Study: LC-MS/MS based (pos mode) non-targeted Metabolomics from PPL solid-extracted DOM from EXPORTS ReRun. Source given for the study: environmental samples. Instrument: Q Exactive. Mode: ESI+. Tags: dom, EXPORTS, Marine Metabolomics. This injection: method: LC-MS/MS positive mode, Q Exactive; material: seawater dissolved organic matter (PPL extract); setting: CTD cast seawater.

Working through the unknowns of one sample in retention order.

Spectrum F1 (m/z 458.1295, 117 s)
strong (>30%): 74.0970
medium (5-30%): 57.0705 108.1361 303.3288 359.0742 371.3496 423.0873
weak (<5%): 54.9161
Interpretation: Low-mass fragments fit 74.0970 C4H12N+. Ranked ion formulas (unconfirmed): C19H24NO12+ (35% of fragment height). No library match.

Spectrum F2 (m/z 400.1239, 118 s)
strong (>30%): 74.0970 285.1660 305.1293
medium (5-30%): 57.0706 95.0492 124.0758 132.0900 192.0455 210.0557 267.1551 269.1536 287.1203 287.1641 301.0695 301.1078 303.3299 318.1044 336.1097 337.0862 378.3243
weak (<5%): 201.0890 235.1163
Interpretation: Losses from the precursor: CH2O2 + H2O to 336.1097. Low-mass fragments fit 124.0758 C7H10NO+, 95.0492 C6H7O+, 74.0970 C4H12N+. Formula: undetermined. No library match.

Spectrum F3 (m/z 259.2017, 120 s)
strong (>30%): 100.1125 [C6H14N+] 259.2023 [C13H27N2O3+ (precursor)]
medium (5-30%): 74.0970 [C4H12N+] 111.0444 [C6H7O2+] 117.1390 [C6H17N2+] 209.1648 [C12H21N2O+ (CH6O2 lost)] 227.1753 [C12H23N2O2+ (CH4O lost)]
weak (<5%): 55.0549 [C4H7+] 83.0863 [C6H11+] 115.0758 143.0704 210.1490 [C12H20NO2+ (CH7NO lost)]
Interpretation: [M+H]+ of C13H26N2O3; best candidate, uncertain: 7-(6-aminohexylamino)-7-oxoheptanoic acid, NCCCCCCNC(=O)CCCCCC(=O)O. Confidence 0.63.
Chance of each structure for C13H26N2O3 [M+H]+: 7-(6-aminohexylamino)-7-oxoheptanoic acid, NCCCCCCNC(=O)CCCCCC(=O)O 63% | methyl 6-(6-aminohexylamino)-6-oxohexanoate, COC(=O)CCCCC(=O)NCCCCCCN 8% | other 29%

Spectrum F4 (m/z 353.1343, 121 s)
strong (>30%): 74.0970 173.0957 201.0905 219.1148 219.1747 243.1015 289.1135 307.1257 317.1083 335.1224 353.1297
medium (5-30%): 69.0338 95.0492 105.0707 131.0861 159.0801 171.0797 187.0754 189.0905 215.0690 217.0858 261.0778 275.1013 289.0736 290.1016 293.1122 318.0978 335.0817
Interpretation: Tentative composition C16H21N2O7+. A better scan would help confirm this.

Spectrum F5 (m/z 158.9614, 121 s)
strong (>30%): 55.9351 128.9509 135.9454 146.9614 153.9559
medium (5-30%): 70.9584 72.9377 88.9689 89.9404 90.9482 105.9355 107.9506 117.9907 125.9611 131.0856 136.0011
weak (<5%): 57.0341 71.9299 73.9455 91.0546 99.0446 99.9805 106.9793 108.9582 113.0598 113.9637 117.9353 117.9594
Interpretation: Reads as inorganic or metal-containing ion. Confidence 0.80.

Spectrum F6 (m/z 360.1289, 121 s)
strong (>30%): 74.0970
medium (5-30%): 57.0705 [C4H9+] 102.0558 107.0867 [C8H11+] 124.0761 147.0802 [C10H11O+] 220.8717 220.8942 279.0856 307.0825 [C15H15O7+ (2 H2O + NH3 lost)] 325.0897 342.1045
weak (<5%): 79.0509
Interpretation: Tentative composition C15H22NO9+. Confidence 0.80.

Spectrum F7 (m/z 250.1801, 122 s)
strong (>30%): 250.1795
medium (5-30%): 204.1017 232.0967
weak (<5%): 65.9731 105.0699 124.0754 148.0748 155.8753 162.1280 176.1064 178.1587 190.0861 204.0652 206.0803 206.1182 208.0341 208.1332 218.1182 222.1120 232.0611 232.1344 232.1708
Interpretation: Tentative composition C15H24NO2+.

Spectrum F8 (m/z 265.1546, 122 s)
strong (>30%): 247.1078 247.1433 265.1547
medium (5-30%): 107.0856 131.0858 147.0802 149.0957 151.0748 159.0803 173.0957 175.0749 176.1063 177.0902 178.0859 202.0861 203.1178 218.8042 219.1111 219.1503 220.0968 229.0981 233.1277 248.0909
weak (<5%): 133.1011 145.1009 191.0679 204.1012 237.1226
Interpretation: Composition C14H21N2O3+; not identified further. A better scan would help confirm this.

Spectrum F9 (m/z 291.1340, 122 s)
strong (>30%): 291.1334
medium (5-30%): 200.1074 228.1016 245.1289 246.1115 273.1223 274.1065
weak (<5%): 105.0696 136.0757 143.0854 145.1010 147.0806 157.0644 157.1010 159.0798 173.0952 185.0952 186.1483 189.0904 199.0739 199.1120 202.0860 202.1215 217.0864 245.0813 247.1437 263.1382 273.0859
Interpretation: Composition C15H19N2O4+; not identified further. A better scan would help confirm this.

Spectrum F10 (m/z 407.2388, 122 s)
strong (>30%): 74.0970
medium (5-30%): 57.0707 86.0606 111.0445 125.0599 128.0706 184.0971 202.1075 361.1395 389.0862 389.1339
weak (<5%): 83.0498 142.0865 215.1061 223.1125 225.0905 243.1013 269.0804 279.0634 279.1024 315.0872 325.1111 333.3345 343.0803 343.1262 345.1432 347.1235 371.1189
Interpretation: Ranked ion formulas (unconfirmed): C18H35N2O8+ (59% of fragment height). Assuming C18H35N2O8+: fragment formulas: 202.1075 C9H16NO4+, 184.0971 C9H14NO3+, 142.0865 C7H12NO2+, 128.0706 C6H10NO2+, 125.0599 C7H9O2+, 111.0445 C6H7O2+, 86.0606 C4H8NO+, 83.0498 C5H7O+, 74.0970 C4H12N+, 57.0707 C4H9+. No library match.

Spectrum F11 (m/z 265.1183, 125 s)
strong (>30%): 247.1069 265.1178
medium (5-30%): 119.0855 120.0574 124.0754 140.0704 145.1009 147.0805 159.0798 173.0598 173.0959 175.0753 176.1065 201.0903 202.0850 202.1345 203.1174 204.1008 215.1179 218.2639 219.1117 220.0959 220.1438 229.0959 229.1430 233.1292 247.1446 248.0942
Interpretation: Composition C13H17N2O4+; not identified further. A better scan would help confirm this.

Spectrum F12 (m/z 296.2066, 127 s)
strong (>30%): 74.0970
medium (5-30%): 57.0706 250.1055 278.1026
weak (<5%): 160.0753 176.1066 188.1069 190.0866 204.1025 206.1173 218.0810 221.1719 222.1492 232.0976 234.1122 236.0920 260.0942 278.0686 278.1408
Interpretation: Low-mass fragments fit 74.0970 C4H12N+. Ranked ion formulas (unconfirmed): C13H30NO6+ (26% of fragment height). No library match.

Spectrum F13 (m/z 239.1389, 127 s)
strong (>30%): 239.1389 [C12H19N2O3+ (precursor)]
medium (5-30%): 89.0600 122.0963 [C8H12N+] 124.1123 [C8H14N+] 153.0659 [C7H9N2O2+ (C5H10O lost)] 177.1026 [C10H13N2O+ (C2H6O2 lost)] 221.1281
weak (<5%): 95.0856 [C7H11+] 96.0811 [C6H10N+] 105.0702 [C8H9+] 123.0803 [C8H11O+] 135.0803 [C9H11O+] 147.0799 [C10H11O+ (C2H8N2O2 lost)] 149.0965 [C10H13O+ (C2H6N2O2 lost)] 150.0909 [C9H12NO+ (C3H7NO2 lost)] 151.0752 [C9H11O2+ (C3H8N2O lost)] 175.0743 176.1077 [C11H14NO+ (CH5NO2 lost)] 179.0693 179.1188 [C10H15N2O+ (C2H4O2 lost)] 193.0853 193.1026 193.1336 [C11H17N2O+ (CH2O2 lost)] 194.1169 195.1132 [C10H15N2O2+ (C2H4O lost)] 203.1186 [C12H15N2O+ (2 H2O lost)] 221.0957 222.1123 [C12H16NO3+ (NH3 lost)]
Interpretation: Ion C12H19N2O3+, likely [M+H]+ of C12H18N2O3; structure open. Confidence 0.76.

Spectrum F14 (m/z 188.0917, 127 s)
strong (>30%): 114.0552 [C5H8NO2+ (C3H6O2 lost)] 128.0708 [C6H10NO2+ (C2H4O2 lost)] 146.0811 [C6H12NO3+ (C2H2O lost)]
medium (5-30%): 68.0499 [C4H6N+] 82.0290 [C4H4NO+] 84.0446 [C4H6NO+] 86.0606 [C4H8NO+] 96.0448 [C5H6NO+ (C3H8O3 lost)] 156.0655 [C7H10NO3+ (CH4O lost)] 160.0970 [C7H14NO3+ (CO lost)] 167.0548 188.0911 [C8H14NO4+ (precursor)]
weak (<5%): 56.0500 98.0602 129.0545 142.0325
Interpretation: Composition C8H14NO4+; not identified further. A better scan would help confirm this. Confidence 0.98.

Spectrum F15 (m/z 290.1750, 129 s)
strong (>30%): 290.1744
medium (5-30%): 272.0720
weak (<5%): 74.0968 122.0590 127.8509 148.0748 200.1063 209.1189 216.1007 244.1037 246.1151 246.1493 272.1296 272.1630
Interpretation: Composition C17H24NO3+; not identified further. A better scan would help confirm this.
